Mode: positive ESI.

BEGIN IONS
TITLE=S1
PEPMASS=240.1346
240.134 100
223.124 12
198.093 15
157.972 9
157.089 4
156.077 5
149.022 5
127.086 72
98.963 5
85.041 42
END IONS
Low-mass fragments fit 85.041 C3H5N2O+. Ranked ion formulas (unconfirmed): C11H18N3O3+ (53% of fragment height). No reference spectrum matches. Retention 1.2 min.

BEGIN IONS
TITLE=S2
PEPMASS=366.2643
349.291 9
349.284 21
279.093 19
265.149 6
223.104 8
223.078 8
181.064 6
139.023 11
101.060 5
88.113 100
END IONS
Best ion formula, uncertain: C21H36NO4+. A better scan would help confirm this. Retention 1.2 min.

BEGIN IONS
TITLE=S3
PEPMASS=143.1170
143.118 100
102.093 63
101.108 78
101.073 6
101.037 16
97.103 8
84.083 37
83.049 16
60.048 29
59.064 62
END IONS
Best ion formula, uncertain: C7H15N2O+. This spectrum alone may not be enough to confirm it. Retention 1.1 min.

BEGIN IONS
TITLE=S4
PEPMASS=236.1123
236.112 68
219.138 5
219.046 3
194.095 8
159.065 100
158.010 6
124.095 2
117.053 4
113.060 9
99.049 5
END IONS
Assigned ions: 159.065 C7H11O4+, 113.060 C6H9O2+. Likely triacetin, CC(=O)OCC(COC(C)=O)OC(C)=O or a close isomer (C9H14O6, [M+NH4]+). Confidence 0.78. Retention 1.2 min.
Possible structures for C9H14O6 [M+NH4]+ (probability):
  triacetin, CC(=O)OCC(COC(C)=O)OC(C)=O 39%
  something else 61%

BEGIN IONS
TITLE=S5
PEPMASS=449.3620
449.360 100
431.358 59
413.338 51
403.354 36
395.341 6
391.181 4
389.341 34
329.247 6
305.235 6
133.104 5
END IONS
Neutral losses: CH2O2 to 403.354, C2H4O2 to 389.341. Ion formula C28H49O4+; adduct and structure open. Another ion of the same compound would help confirm this. Retention 1.8 min.

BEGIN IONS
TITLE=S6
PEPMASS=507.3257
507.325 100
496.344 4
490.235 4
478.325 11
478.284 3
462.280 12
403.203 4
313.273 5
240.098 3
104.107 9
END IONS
Low-mass fragments fit 104.107 C5H14NO+. Often a marker: 104.107 (choline); isomers are possible. Formula: undetermined. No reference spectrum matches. Retention 1.5 min.

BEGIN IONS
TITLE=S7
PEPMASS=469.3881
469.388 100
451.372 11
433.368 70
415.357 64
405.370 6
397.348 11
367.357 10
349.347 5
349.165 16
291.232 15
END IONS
Neutral losses: 2 H2O to 433.368, 3 H2O to 415.357. C28H53O5+; most likely C28H52O5 as [M+H]+. No structure assigned. Confidence 0.86. Retention 1.4 min.

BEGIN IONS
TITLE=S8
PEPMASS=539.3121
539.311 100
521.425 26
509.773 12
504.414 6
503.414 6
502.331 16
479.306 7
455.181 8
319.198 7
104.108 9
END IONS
Low-mass fragments fit 104.108 C5H14NO+. Often a marker: 104.108 (choline); isomers are possible. Formula: undetermined. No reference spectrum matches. Retention 1.3 min.

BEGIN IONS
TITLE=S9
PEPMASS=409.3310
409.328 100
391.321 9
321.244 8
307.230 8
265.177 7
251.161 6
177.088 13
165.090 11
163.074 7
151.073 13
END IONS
Neutral losses: H2O to 391.321. Best ion formula, uncertain: C25H45O4+. A better scan would help confirm this. Retention 1.9 min.

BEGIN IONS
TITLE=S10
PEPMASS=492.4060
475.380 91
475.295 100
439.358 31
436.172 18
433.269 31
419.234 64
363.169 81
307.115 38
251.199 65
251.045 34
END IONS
Neutral losses: NH3 to 475.380. Formula: undetermined. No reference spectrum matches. Retention 2.0 min.

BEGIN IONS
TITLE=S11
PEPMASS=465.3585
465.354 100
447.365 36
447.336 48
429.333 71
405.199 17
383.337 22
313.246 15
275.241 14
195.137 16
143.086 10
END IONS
Best ion formula, uncertain: C28H49O5+. Retention 1.2 min.

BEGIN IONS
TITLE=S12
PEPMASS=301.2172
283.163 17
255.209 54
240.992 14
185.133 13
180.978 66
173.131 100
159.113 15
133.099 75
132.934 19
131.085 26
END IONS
Low-mass fragments fit 131.085 C10H11+. Formula: undetermined. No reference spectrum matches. Retention 1.4 min.

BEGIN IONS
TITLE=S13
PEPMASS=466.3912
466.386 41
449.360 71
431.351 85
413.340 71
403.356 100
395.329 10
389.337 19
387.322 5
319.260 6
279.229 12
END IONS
Neutral losses: H2O + NH3 to 431.351. Tentatively the lipid FA 28:4;O2 (C28H48O4, [M+NH4]+). Confidence 0.59. Retention 1.8 min.

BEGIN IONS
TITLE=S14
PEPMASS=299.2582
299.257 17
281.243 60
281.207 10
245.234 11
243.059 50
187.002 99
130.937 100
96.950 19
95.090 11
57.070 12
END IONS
Ion formula C18H35O3+; adduct and structure open. A better scan would help confirm this. Some main peaks are unassigned, so the spectrum may be mixed. Retention 1.0 min.

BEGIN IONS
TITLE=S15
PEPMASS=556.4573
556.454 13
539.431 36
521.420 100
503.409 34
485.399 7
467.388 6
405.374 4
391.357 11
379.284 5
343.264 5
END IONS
Neutral losses: NH3 to 539.431, H2O + NH3 to 521.420. Best ion formula, uncertain: C32H62NO6+. Confidence 0.59. Retention 1.5 min.
Possible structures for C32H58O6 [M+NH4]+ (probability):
  13,20-dioxodotriacontanedioic acid, O=C(O)CCCCCCCCCCCC(=O)CCCCCCC(=O)CCCCCCCCCCCC(=O)O 34%
  something else 66%

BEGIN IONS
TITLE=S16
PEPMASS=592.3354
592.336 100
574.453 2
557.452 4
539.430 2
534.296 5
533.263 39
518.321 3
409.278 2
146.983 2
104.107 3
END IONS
Neutral losses: C3H9N to 533.263. C30H52NNaO7P+; most likely C30H52NO7P as [M+Na]+. No structure assigned. A better scan would help confirm this. Confidence 0.83. Retention 1.5 min.

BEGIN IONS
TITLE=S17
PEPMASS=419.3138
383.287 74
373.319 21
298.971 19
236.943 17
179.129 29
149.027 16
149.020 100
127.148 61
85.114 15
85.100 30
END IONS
Low-mass fragments fit 127.148 C9H19+, 85.100 C6H13+. Formula: undetermined. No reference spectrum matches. Retention 1.2 min.

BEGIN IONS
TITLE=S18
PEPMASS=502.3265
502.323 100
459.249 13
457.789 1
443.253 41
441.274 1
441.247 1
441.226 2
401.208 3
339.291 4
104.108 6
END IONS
Neutral losses: C3H9N to 443.253. Likely the lipid LPC O-16:1 (C24H50NO6P, [M+Na]+). A better scan would help confirm this. Confidence 0.77. Retention 1.9 min.

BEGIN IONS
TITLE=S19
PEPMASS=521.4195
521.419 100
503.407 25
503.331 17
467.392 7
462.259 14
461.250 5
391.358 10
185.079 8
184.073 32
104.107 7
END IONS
Neutral losses: H2O to 503.407. Low-mass fragments fit 104.107 C5H14NO+. Often a marker: 104.107 (choline); isomers are possible. Formula: undetermined. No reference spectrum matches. Retention 1.5 min.

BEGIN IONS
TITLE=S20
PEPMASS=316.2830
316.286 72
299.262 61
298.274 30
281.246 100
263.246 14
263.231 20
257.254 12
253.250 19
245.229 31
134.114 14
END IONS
Neutral losses: H2O + NH3 to 281.246. Ion formula C18H38NO3+; adduct and structure open. Retention 1.1 min.

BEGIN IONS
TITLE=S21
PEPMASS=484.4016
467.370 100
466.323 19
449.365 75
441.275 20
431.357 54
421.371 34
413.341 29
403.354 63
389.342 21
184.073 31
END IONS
Neutral losses: H2O + NH3 to 449.365. Ranked ion formulas (unconfirmed): C28H54NO5+ (69% of fragment height). If right, neutral C28H53NO5, [M+H]+. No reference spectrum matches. Retention 1.3 min.

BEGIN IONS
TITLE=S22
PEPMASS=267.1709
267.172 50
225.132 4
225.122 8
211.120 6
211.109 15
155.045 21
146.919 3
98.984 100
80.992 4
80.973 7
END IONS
Neutral losses: C4H8 to 211.109. [M+H]+ of C12H27O4P; best candidate, uncertain: Tributyl phosphate, CCCCOP(=O)(OCCCC)OCCCC. Class: Organic phosphoric acids and derivatives. A better scan would help confirm this. Confidence 0.60. Retention 1.1 min.
Possible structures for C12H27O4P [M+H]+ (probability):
  Tributyl phosphate, CCCCOP(=O)(OCCCC)OCCCC 60%
  Triisobutyl phosphate, CC(C)COP(=O)(OCC(C)C)OCC(C)C 5%
  butyl bis(2-methylpropyl) phosphate, CCCCOP(=O)(OCC(C)C)OCC(C)C 3%
  dibutyl tert-butyl phosphate, CCCCOP(=O)(OCCCC)OC(C)(C)C 3%
  something else 29%

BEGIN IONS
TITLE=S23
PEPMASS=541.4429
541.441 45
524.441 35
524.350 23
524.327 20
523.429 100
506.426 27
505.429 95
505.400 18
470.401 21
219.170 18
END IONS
Neutral losses: H2O to 523.429. Formula: undetermined. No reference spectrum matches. Retention 1.9 min.

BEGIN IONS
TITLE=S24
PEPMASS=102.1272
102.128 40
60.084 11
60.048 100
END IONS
Best ion formula, uncertain: C6H16N+. Some main peaks are unassigned, so the spectrum may be mixed. Retention 1.9 min.

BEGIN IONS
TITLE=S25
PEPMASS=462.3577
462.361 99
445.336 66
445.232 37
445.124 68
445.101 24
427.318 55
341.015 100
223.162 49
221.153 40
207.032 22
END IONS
Neutral losses: H2O + NH3 to 427.318. Best ion formula, uncertain: C28H48NO4+. A better scan would help confirm this. Some main peaks are unassigned, so the spectrum may be mixed. Retention 1.2 min.

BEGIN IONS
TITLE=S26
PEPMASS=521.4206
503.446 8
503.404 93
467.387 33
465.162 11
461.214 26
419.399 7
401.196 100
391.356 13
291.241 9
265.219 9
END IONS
Neutral losses: 3 H2O to 467.387. Formula: undetermined. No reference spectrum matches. Retention 1.9 min.

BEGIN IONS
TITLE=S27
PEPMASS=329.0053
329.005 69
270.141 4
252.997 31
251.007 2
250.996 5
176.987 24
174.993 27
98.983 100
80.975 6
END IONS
Formula: undetermined. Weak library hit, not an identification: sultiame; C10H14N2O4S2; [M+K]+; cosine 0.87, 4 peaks. Retention 1.2 min.

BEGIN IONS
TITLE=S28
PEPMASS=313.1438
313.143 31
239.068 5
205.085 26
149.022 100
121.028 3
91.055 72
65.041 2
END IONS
Assigned ions: 205.085 C12H13O3+, 149.022 C8H5O3+, 91.055 C7H7+. Likely Benzyl butyl phthalate, CCCCOC(=O)c1ccccc1C(=O)OCc1ccccc1 or a close isomer (C19H20O4, [M+H]+). Confidence 0.81. Retention 1.0 min.
Possible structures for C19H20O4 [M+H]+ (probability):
  Benzyl butyl phthalate, CCCCOC(=O)c1ccccc1C(=O)OCc1ccccc1 45%
  something else 55%

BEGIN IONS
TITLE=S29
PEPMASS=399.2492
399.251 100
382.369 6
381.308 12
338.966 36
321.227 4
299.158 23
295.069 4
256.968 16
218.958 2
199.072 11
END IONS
Ion formula C18H40O7P+; adduct and structure open. A better scan would help confirm this. Retention 1.2 min.

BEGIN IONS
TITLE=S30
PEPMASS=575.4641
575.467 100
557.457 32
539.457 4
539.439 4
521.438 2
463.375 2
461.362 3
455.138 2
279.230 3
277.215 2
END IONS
Neutral losses: 2 H2O to 539.439. Best ion formula, uncertain: C36H63O5+. A better scan would help confirm this. Confidence 0.73. Retention 1.7 min.

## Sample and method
Species: Homo sapiens
Run details: material: plasma
Study: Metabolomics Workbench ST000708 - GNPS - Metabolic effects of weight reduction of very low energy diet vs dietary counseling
Tags: Metabolomics Workbench, ST000708, MS analysis
